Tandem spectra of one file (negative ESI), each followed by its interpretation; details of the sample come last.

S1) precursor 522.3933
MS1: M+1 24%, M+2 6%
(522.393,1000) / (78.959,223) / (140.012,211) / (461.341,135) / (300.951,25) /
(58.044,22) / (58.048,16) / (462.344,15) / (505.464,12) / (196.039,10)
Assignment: Likely the lipid LPE O-22:0 (C27H58NO6P, [M-H]-). Confidence 0.78. tR 479 s. Collision energy 28.
Peak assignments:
- 78.959 = O3P-
- 140.012 = C2H7NO4P-
- 196.039 = C5H11NO5P-
- 461.341 = C25H50O5P- (loss of C2H7NO)
- 522.393 = C27H57NO6P- precursor

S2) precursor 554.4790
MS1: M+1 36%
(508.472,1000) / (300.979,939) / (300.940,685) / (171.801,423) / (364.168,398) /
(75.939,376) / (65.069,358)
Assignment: Best ion formula, uncertain: C33H64NO5-. Much of the strong signal is not assigned to this ion. tR 511 s. Collision energy 28.

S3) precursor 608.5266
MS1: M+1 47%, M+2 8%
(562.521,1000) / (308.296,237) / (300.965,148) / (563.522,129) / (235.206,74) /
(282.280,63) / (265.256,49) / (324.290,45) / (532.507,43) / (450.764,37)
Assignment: Ion formula C37H70NO5-; adduct and structure open. This scan alone may not settle the call. Confidence 0.91. tR 528 s. Collision energy 28.
Peak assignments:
- 282.280 = C18H36NO-
- 308.296 = C20H38NO-
- 324.290 = C20H38NO2-
- 562.521 = C36H68NO3- (loss of CH2O2)

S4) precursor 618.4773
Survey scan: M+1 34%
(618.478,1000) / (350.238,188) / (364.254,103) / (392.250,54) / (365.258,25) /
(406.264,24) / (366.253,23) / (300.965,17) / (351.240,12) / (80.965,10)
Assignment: Likely formula C34H69NO6S ([M-H]-, ion C34H68NO6S-). Likely class: Fatty Acyls. Confidence 0.75. tR 478 s. Collision energy 28.
Peak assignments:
- 80.965 = HO3S-
- 350.238 = C17H36NO4S-
- 364.254 = C18H38NO4S-
- 392.250 = C19H38NO5S-
- 406.264 = C20H40NO5S-
- 618.478 = C34H68NO6S- precursor
Chance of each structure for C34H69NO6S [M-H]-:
- Sulfobacin A, CC(C)CCCCCCCCCCCC(O)CC(=O)NC(CS(=O)(=O)O)C(O)CCCCCCCCCCCC(C)C, p=49%
- other, p=51%

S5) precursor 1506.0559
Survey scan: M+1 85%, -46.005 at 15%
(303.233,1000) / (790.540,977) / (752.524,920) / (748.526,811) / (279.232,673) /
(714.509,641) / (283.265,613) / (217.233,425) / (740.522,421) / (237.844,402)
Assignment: Ion formula C84H151N2O16P2-; adduct and structure open. This ion alone may not settle the call. Much of the strong signal is not assigned to this ion. tR 520 s. Collision energy 28.

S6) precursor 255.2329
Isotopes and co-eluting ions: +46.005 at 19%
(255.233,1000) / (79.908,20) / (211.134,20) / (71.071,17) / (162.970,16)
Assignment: Best ion formula, uncertain: C16H31O2-. Possibly formed in the source. tR 492 s. Collision energy 28.

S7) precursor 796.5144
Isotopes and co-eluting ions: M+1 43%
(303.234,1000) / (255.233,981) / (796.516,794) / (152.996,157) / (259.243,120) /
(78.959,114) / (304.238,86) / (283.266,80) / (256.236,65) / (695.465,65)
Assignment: Likely the lipid PS 37:4 (C43H76NO10P, [M-H]-). Confidence 0.89. tR 496 s. Collision energy 28.
Peak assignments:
- 78.959 = O3P-
- 152.996 = C3H6O5P-
- 255.233 = C16H31O2-
- 259.243 = C19H31-
- 303.234 = C20H31O2-
- 695.465 = C39H68O8P- (loss of C4H7NO2)
- 796.516 = C43H75NO10P- precursor

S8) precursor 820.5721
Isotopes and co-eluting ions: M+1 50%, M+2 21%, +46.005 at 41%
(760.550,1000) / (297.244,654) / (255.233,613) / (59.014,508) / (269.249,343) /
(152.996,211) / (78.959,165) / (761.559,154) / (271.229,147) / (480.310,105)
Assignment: Best ion formula, uncertain: C43H83NO11P-. This ion alone may not settle the call. Confidence 0.86. tR 502 s. Collision energy 28.
Peak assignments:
- 59.014 = C2H3O2-
- 78.959 = O3P-
- 152.996 = C3H6O5P-
- 255.233 = C16H31O2-
- 269.249 = C17H33O2-
- 271.229 = C16H31O3-
- 297.244 = C18H33O3-
- 480.310 = C23H47NO7P-
- 760.550 = C41H79NO9P- (loss of C2H4O2)

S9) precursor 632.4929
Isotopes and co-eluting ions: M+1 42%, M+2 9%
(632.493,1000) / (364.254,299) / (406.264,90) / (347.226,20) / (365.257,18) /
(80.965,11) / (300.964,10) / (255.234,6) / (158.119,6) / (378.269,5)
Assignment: Likely formula C35H71NO6S ([M-H]-, ion C35H70NO6S-). Likely class: Fatty Acyls. Confidence 0.83. tR 488 s. Collision energy 28.
Peak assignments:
- 347.226 = C18H35O4S-
- 364.254 = C18H38NO4S-
- 406.264 = C20H40NO5S-
- 632.493 = C35H70NO6S- precursor
Chance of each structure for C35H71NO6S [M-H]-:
- CC(C)CCCCCCCCCCCCC(O)C(CS(=O)(=O)O)NC(=O)CC(O)CCCCCCCCCCCC(C)C (in silico), p=19%
- other, p=81%

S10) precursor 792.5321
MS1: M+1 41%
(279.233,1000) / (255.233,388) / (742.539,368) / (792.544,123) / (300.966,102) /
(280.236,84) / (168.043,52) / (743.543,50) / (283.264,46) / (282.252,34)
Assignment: A weak lead: PC 34:2, C42H80NO8P, [M+Cl]-. Confidence 0.50. tR 511 s. Collision energy 28.
Peak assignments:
- 255.233 = C16H31O2-
- 279.233 = C18H31O2-
- 283.264 = C18H35O2-

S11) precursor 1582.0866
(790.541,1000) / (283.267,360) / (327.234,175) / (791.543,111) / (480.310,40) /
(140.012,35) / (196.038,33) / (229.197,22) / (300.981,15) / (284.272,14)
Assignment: Ion formula C90H155N2O16P2-; adduct and structure open. This ion alone may not settle the call. Much of the strong signal is not assigned to this ion. tR 523 s. Collision energy 28.

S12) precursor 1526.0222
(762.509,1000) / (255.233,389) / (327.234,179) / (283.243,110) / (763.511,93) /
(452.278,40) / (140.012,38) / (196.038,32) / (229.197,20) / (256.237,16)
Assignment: Ion formula C86H147N2O16P2-; adduct and structure open. This ion alone may not settle the call. Much of the strong signal is not assigned to this ion. tR 506 s. Collision energy 28.

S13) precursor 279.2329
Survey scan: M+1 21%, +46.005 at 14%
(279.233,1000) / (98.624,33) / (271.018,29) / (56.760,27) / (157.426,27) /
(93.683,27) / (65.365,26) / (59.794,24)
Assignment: Best ion formula, uncertain: C18H31O2-. This scan alone may not settle the call. tR 505 s. Collision energy 28.

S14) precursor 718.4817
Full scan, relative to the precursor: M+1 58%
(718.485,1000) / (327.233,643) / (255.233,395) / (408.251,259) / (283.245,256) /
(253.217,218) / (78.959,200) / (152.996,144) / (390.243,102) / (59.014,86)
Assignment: Likely the lipid PE O-36:7 (C41H70NO7P, [M-H]-). Confidence 0.88. tR 496 s. Collision energy 28.
Peak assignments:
- 59.014 = C2H3O2-
- 78.959 = O3P-
- 152.996 = C3H6O5P-
- 253.217 = C16H29O2-
- 255.233 = C16H31O2-
- 327.233 = C22H31O2-
- 408.251 = C19H39NO6P-
- 718.485 = C41H69NO7P- precursor

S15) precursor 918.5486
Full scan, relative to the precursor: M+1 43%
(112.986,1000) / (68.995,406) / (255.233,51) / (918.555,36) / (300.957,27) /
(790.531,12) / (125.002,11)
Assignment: Best ion formula, uncertain: C48H82NNaO12P-. This ion alone may not settle the call. Confidence 0.75. tR 499 s. Collision energy 28.
Peak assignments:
- 68.995 = CH2NaO2-
- 112.986 = C2H2NaO4-
- 255.233 = C16H31O2-
- 918.555 = C48H82NNaO12P- precursor

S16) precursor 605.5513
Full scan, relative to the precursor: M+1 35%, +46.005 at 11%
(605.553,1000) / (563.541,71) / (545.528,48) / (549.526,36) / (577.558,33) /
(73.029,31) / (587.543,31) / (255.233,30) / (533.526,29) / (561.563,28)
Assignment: Best ion formula, uncertain: C39H73O4-. Confidence 0.80. tR 492 s. Collision energy 28.
Peak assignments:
- 73.029 = C3H5O2-
- 255.233 = C16H31O2-
- 549.526 = C36H69O3- (loss of C3H4O)
- 561.563 = C38H73O2- (loss of CO2)
- 563.541 = C37H71O3- (loss of C2H2O)
- 577.558 = C38H73O3- (loss of CO)
- 587.543 = C39H71O3- (loss of H2O)
- 605.553 = C39H73O4- precursor

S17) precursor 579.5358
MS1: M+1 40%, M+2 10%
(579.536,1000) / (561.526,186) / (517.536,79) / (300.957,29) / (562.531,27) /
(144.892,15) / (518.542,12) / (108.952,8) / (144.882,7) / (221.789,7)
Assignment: Ion formula C37H71O4-; adduct and structure open. This scan alone may not settle the call. Confidence 0.91. tR 500 s. Collision energy 28.
Peak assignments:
- 517.536 = C36H69O- (loss of CH2O3)
- 561.526 = C37H69O3- (loss of H2O)
- 579.536 = C37H71O4- precursor

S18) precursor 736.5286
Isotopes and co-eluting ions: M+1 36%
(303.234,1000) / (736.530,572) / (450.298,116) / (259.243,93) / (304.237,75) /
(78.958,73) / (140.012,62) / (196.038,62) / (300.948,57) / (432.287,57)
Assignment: Best ion formula, uncertain: C42H75NO7P-. tR 527 s. Collision energy 28.
Peak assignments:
- 78.958 = O3P-
- 140.012 = C2H7NO4P-
- 196.038 = C5H11NO5P-
- 259.243 = C19H31-
- 303.234 = C20H31O2-
- 432.287 = C22H43NO5P-
- 450.298 = C22H45NO6P-
- 736.530 = C42H75NO7P- precursor

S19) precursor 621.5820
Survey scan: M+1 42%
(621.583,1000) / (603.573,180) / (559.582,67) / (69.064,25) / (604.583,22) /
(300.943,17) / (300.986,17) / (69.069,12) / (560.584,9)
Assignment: Precursor loses H2O to 603.573. Candidate ion formulas, none certain: C40H77O4- (57% of fragment height). The first would be C40H78O4 as [M-H]-. Under C40H77O4-: main product ions: 603.573 C40H75O3-, 559.582 C39H75O-. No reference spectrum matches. tR 518 s. Collision energy 28.

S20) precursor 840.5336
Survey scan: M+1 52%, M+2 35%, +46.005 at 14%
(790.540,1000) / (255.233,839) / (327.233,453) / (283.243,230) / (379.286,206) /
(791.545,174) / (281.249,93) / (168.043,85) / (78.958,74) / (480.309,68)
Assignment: Best ion formula, uncertain: C46H80ClNO8P-. Confidence 0.65. tR 498 s. Collision energy 28.
Peak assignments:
- 255.233 = C16H31O2-
- 281.249 = C18H33O2-
- 283.243 = C21H31-
- 327.233 = C22H31O2-
- 379.286 = C23H39O4-

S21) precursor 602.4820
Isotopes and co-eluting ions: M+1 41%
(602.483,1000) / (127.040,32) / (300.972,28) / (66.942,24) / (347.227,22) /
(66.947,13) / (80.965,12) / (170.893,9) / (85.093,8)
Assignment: Best ion formula, uncertain: C34H68NO5S-. This scan alone may not settle the call. tR 501 s. Collision energy 28.

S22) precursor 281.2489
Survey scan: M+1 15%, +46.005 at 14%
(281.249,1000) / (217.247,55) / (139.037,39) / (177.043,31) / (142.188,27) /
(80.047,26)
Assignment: Ion formula C18H33O2-; adduct and structure open. Possibly formed in the source. tR 498 s. Collision energy 28.

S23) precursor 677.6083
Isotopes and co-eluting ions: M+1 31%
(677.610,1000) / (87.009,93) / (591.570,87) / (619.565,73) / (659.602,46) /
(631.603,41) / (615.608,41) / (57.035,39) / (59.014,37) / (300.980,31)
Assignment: Precursor loses CH2O2 to 631.603. Fragments with one fitting formula: 87.009 C3H3O3-, 59.014 C2H3O2-, 57.035 C3H5O-. No confident formula. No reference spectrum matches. tR 501 s. Collision energy 28.

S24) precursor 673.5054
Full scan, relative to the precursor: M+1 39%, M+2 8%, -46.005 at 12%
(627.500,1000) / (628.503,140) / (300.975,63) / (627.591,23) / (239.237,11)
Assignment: Best ion formula, uncertain: C41H69O7-. Confidence 0.84. tR 491 s. Collision energy 28.
Peak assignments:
- 627.500 = C40H67O5- (loss of CH2O2)

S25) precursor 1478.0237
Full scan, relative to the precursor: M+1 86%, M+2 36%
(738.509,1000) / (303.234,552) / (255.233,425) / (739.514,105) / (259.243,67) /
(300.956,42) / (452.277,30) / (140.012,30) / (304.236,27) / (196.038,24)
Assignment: Ion formula C82H147N2O16P2-; adduct and structure open. This ion alone may not settle the call. Much of the strong signal is not assigned to this ion. tR 514 s. Collision energy 28.

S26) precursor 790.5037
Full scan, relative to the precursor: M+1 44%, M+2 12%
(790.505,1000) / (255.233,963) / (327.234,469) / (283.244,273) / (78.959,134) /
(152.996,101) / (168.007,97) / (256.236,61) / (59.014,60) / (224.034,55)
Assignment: Likely formula C44H74NO9P ([M-H]-, ion C44H73NO9P-). Likely class: Glycerophospholipids. Confidence 0.85. tR 485 s. Collision energy 28.
Peak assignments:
- 59.014 = C2H3O2-
- 78.959 = O3P-
- 152.996 = C3H6O5P-
- 168.007 = C3H7NO5P-
- 224.034 = C6H11NO6P-
- 255.233 = C16H31O2-
- 283.244 = C21H31-
- 327.234 = C22H31O2-
- 790.505 = C44H73NO9P- precursor
Chance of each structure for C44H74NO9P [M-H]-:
- CCC=CCC=CCC=CCC=CCC=CCC=CCCC(=O)OC(COC(=O)CCCCCCCCCCCCCCC)COP(=O)(O)OCCNC=O (in silico), p=9%
- CCC=CCC=CCC=CCC=CCC=CCC=CCCC(=O)OCC(COP(=O)(O)OCCNC(=O)CCCCCCCCCCCCC)OC(=O)CC, p=3%
- other, p=88%

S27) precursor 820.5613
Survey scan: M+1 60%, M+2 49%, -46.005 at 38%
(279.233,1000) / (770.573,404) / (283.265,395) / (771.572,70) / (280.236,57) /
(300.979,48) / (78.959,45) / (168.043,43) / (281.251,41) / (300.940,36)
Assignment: Best ion formula, uncertain: C44H84ClNO8P-. Confidence 0.67. tR 526 s. Collision energy 28.
Peak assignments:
- 279.233 = C18H31O2-
- 283.265 = C18H35O2-

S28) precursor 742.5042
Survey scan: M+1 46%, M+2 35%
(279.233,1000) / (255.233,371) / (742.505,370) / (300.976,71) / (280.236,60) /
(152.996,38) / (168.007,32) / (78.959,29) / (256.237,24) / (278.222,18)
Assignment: Likely formula C40H74NO9P ([M-H]-, ion C40H73NO9P-). Likely class: Glycerophospholipids. Confidence 0.81. tR 497 s. Collision energy 28.
Peak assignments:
- 255.233 = C16H31O2-
- 279.233 = C18H31O2-
- 742.505 = C40H73NO9P- precursor
Chance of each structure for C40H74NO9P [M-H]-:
- CCCCCC=CCC=CCCCCCCCC(=O)OC(COC(=O)CCCCCCCCCCCCCCC)COP(=O)(O)OCCNC=O (in silico), p=16%
- other, p=84%

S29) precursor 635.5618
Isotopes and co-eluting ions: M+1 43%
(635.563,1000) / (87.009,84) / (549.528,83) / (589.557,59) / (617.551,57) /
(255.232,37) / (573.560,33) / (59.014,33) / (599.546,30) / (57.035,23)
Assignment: Best ion formula, uncertain: C40H75O5-. Confidence 0.88. tR 486 s. Collision energy 28.
Peak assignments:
- 57.035 = C3H5O-
- 59.014 = C2H3O2-
- 87.009 = C3H3O3-
- 255.232 = C16H31O2-
- 549.528 = C36H69O3- (loss of C4H6O2)
- 589.557 = C39H73O3- (loss of CH2O2)
- 617.551 = C40H73O4- (loss of H2O)
- 635.563 = C40H75O5- precursor

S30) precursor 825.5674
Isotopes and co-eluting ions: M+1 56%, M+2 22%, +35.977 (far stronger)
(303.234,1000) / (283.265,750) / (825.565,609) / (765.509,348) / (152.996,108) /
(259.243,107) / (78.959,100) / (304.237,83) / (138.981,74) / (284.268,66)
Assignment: Best ion formula, uncertain: C46H82O10P-. Confidence 0.50. tR 516 s. Collision energy 28.
Peak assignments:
- 78.959 = O3P-
- 138.981 = C2H4O5P-
- 152.996 = C3H6O5P-
- 259.243 = C19H31-
- 283.265 = C18H35O2-
- 303.234 = C20H31O2-
- 765.509 = C43H74O9P- (loss of C3H8O)
- 825.565 = C46H82O10P- precursor

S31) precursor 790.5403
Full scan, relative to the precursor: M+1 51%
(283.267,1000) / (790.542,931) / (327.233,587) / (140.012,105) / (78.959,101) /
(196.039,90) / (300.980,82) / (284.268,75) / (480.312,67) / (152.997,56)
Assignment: Ion formula C45H77NO8P-; adduct and structure open. tR 527 s. Collision energy 28.

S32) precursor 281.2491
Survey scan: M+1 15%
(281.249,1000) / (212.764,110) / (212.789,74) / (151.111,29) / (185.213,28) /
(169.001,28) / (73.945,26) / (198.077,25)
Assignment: Best ion formula, uncertain: C18H33O2-. Possibly formed in the source. tR 525 s. Collision energy 28.

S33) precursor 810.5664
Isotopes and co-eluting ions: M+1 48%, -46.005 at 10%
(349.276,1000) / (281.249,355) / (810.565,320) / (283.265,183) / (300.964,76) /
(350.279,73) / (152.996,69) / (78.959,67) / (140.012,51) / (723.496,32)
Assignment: Best ion formula, uncertain: C45H81NO9P-. This ion alone may not settle the call. Confidence 0.62. tR 527 s. Collision energy 28.
Peak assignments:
- 78.959 = O3P-
- 140.012 = C2H7NO4P-
- 152.996 = C3H6O5P-
- 281.249 = C18H33O2-
- 283.265 = C18H35O2-
- 349.276 = C22H37O3-
- 810.565 = C45H81NO9P- precursor

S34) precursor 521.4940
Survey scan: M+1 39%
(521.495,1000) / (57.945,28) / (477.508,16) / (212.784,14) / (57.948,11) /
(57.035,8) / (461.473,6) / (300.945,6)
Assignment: Precursor loses C2H4O2 to 461.473. Fragments with one fitting formula: 57.035 C3H5O-. No confident formula. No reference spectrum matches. tR 484 s. Collision energy 28.

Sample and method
Species: Mus musculus
Instrument: Thermo Q Exactive HF hybrid Orbitrap
Study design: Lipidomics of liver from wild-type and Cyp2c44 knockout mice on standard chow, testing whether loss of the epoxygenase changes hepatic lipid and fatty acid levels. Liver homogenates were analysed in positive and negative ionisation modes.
Material: liver
Medium: standard chow diet
Project: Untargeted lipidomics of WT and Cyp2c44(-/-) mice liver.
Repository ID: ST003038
